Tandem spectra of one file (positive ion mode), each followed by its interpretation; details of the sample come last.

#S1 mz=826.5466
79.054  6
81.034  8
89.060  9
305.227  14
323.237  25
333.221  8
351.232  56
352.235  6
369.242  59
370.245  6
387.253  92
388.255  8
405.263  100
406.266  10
[2M+NH4]+ of C24H36O5; a weak lead is 3a-7,12-diketo-cholanic-acid, CC(CCC(=O)O)C1CCC2C3C(=O)CC4CC(O)CCC4(C)C3CC(=O)C12C or something close to it. Another ion of the same compound would help confirm this. It comes off at 261 s.

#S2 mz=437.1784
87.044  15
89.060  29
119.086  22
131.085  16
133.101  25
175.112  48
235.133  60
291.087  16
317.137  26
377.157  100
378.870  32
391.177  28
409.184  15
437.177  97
C20H30NaO9+; most likely C20H30O9 as [M+Na]+. No structure assigned. This scan alone may not settle the call. It comes off at 262 s.

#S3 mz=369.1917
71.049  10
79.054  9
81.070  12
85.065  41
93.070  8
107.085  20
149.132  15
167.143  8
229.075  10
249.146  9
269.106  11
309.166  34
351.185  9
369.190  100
Fragments with one fitting formula: 149.132 C11H17+, 107.085 C8H11+, 85.065 C5H9O+, 81.070 C6H9+, 71.049 C4H7O+. It comes off at 263 s.

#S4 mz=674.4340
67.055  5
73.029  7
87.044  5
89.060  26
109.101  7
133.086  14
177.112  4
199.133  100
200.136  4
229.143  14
C31H64NO14+; most likely C31H60O14 as [M+NH4]+. No structure assigned. It comes off at 263 s.

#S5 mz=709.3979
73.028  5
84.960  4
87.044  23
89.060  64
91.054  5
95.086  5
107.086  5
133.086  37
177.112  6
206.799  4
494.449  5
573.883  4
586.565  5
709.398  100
C32H62NaO15+; most likely C32H62O15 as [M+Na]+. No structure assigned. This scan alone may not settle the call. It comes off at 264 s.
Ranked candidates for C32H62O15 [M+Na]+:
- CCCCCCCC(=O)OCCOCCOCCOCCOCCOCCOCCOCCOCCOCCOCCOCC(=O)O 15%
- CCCCC(CC)C(=O)OCCOCCOCCOCCOCCOCCOCCOCCOCCOCCOCCOCC(=O)O 11%
- other 74%

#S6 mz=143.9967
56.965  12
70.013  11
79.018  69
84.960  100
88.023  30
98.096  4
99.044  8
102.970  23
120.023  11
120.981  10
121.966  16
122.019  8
Reads as inorganic or metal-containing ion. This scan alone may not settle the call. It comes off at 264 s.

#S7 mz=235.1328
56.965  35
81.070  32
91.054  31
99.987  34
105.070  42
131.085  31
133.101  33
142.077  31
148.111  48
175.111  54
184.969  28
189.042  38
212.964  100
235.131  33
Neutral losses: C2H4O2 to 175.111. Fragments with one fitting formula: 131.085 C10H11+, 105.070 C8H9+, 91.054 C7H7+, 81.070 C6H9+. It comes off at 265 s.

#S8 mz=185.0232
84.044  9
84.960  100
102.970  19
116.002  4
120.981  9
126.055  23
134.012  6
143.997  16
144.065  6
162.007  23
Likely calcium adduct ion: CaC5H9N2O3+. It comes off at 267 s.

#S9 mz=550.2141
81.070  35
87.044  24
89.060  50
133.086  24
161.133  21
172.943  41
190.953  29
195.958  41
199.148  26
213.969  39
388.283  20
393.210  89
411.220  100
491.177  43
Fragments with one fitting formula: 161.133 C12H17+, 89.060 C4H9O2+, 87.044 C4H7O2+, 81.070 C6H9+. It comes off at 267 s.

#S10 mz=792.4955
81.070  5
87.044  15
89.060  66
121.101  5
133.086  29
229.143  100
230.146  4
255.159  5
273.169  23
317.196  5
C36H74NO17+; most likely C36H70O17 as [M+NH4]+. No structure assigned. It comes off at 268 s.

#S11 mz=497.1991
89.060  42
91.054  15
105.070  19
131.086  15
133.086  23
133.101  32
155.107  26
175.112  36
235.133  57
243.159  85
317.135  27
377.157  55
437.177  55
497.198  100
Ion formula probably C22H34NaO11+. It comes off at 269 s.

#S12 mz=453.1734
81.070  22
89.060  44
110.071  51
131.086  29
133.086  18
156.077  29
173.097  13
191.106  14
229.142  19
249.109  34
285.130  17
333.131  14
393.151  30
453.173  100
C20H30NaO10+; most likely C20H30O10 as [M+Na]+. No structure assigned. It comes off at 269 s.
Ranked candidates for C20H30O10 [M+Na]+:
- CC(=O)OC(C)CC(CC(CC1CC(OC(C)=O)CC(=O)O1)OC(C)=O)OC(C)=O 24%
- CC(=O)OC1C2CC(C)(O)C(C)(O)CC2C(OC(C)=O)C(OC(C)=O)C1OC(C)=O 5%
- other 71%

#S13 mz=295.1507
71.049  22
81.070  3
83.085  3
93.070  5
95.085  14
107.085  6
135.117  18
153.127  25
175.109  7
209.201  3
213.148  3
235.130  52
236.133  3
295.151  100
Ion formula probably C14H24NaO5+. Another ion of the same compound would help confirm this. It comes off at 269 s.

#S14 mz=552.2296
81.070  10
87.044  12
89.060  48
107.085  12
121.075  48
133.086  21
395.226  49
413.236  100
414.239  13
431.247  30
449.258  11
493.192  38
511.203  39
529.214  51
Fragments with one fitting formula: 121.075 C7H9N2+, 107.085 C8H11+, 89.060 C4H9O2+, 87.044 C4H7O2+, 81.070 C6H9+. It comes off at 269 s.

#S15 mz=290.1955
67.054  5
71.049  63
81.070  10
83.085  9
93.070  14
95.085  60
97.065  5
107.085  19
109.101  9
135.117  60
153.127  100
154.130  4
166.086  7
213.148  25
C14H28NO5+; most likely C14H24O5 as [M+NH4]+. No structure assigned. It comes off at 270 s.

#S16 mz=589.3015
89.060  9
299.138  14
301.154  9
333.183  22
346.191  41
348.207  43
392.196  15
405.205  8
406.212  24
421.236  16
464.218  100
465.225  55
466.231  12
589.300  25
C33H41N4O6+; most likely C33H40N4O6 as [M+H]+. No structure assigned. It comes off at 270 s.
Ranked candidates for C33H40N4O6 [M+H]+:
- CC=C1C(=CC2=NC(=Cc3[nH]c(CC4NC(=O)C(CC)=C4C)c(C)c3CCC(=O)O)C(CCC(=O)O)=C2C)NC(=O)C1C (in silico) 10%
- other 90%

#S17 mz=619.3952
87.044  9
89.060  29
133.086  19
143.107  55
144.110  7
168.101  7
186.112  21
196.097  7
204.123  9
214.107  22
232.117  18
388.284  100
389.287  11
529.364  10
Ranked ion formulas (unconfirmed): C34H55N2O8+ (89% of fragment height). Fragments with one fitting formula: 143.107 C8H15O2+, 89.060 C4H9O2+, 87.044 C4H7O2+. It comes off at 270 s.

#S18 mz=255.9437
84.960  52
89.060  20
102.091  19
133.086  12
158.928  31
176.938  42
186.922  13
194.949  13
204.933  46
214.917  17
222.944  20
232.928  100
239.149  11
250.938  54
Reads as inorganic or metal-containing ion. It comes off at 270 s.

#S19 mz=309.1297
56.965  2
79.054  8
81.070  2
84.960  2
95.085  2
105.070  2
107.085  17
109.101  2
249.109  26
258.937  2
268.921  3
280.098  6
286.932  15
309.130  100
Ion formula probably C14H22NaO6+. It comes off at 271 s.

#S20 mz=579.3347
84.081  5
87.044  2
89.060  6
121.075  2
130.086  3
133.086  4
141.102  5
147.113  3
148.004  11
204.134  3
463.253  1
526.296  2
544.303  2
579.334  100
Fragments with one fitting formula: 147.113 C6H15N2O2+, 141.102 C7H13N2O+, 130.086 C6H12NO2+, 89.060 C4H9O2+, 84.081 C5H10N+. It comes off at 271 s.

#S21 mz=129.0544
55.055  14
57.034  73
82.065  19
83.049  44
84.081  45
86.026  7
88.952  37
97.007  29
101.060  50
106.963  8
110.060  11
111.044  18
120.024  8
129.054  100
Neutral losses: H2O to 111.044, CO to 101.060, CH2O2 to 83.049, C2H2O3 to 55.055. Fragments with one fitting formula: 111.044 C6H7O2+, 101.060 C5H9O2+, 83.049 C5H7O+, 57.034 C3H5O+, 55.055 C4H7+. It comes off at 272 s.

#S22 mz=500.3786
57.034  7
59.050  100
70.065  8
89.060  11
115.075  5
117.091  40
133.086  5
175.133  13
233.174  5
Likely PPG (8), CC(O)COC(C)COC(C)COC(C)COC(C)COC(C)COC(C)COC(C)CO (C24H50O9, [M+NH4]+). It comes off at 272 s.
Ranked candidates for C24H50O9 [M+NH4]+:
- PPG (8), CC(O)COC(C)COC(C)COC(C)COC(C)COC(C)COC(C)COC(C)CO 71%
- CC(O)COC(C)COC(C)COC(C)COCC(C)OCC(C)OCC(C)OCC(C)O 6%
- other 23%

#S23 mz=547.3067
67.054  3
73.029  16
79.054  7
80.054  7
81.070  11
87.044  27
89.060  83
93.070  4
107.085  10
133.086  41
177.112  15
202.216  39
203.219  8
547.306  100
Fragments with one fitting formula: 107.085 C8H11+, 89.060 C4H9O2+, 87.044 C4H7O2+, 81.070 C6H9+, 73.029 C3H5O2+. It comes off at 272 s.

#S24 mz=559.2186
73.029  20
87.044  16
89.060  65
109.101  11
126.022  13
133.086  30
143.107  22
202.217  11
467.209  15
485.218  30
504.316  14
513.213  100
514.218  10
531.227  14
Ranked ion formulas (unconfirmed): C30H31N4O7+ (88% of fragment height). Neutral losses: CH2O2 to 513.213, C2H2O3 to 485.218. Fragments with one fitting formula: 143.107 C8H15O2+, 109.101 C8H13+, 89.060 C4H9O2+, 87.044 C4H7O2+, 73.029 C3H5O2+. It comes off at 274 s.

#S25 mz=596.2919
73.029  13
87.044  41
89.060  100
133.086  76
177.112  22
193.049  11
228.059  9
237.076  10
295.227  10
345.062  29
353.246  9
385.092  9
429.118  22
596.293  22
Fragments with one fitting formula: 89.060 C4H9O2+, 87.044 C4H7O2+, 73.029 C3H5O2+. It comes off at 274 s.

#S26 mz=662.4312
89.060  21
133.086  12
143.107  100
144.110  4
Likely CCCCCC(=O)OCCOCCOCCOCCOCCOCCOCCOCCOCCOCCOCCOCCO (C30H60O14, [M+NH4]+). It comes off at 276 s.
Ranked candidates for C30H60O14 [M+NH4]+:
- CCCCCC(=O)OCCOCCOCCOCCOCCOCCOCCOCCOCCOCCOCCOCCO 74%
- other 26%

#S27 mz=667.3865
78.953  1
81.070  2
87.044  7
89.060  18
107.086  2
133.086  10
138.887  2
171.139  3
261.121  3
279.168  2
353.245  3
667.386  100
Tentatively CCCCCC(=O)OCCOCCOCCOCCOCCOCCOCCOCCOCCOCCOCCOCCO (C30H60O14, [M+Na]+). Another ion of the same compound would help confirm this. It comes off at 276 s.

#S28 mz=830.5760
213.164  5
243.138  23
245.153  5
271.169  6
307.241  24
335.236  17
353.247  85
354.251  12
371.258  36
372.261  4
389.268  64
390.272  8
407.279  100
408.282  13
[2M+NH4]+ of C24H38O5; a weak lead is CC(CCC(=O)O)C1CCC2C3C(=O)C(O)C4CC(O)CCC4(C)C3CCC12C or something close to it. Another ion of the same compound would help confirm this. It comes off at 276 s.

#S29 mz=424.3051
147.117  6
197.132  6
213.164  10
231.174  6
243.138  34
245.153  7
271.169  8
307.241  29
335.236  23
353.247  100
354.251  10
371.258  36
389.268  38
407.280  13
Tentatively 3-alpha-7-beta-12-keto, CC(CCC(=O)O)C1CCC2C3C(O)CC4CC(O)CCC4(C)C3CC(=O)C12C (C24H38O5, [M+NH4]+). It comes off at 277 s.
Ranked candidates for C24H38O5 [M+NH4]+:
- 3-alpha-7-beta-12-keto, CC(CCC(=O)O)C1CCC2C3C(O)CC4CC(O)CCC4(C)C3CC(=O)C12C 56%
- other 44%

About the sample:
Source: Homo sapiens
Instrument: Q Exactive
Study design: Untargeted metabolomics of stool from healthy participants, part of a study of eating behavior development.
Sample metadata: method: C18 RP-UHPLC, Q Exactive, positive mode; clinical group: healthy; extract: ethanol-water (9:1); material: stool
Project: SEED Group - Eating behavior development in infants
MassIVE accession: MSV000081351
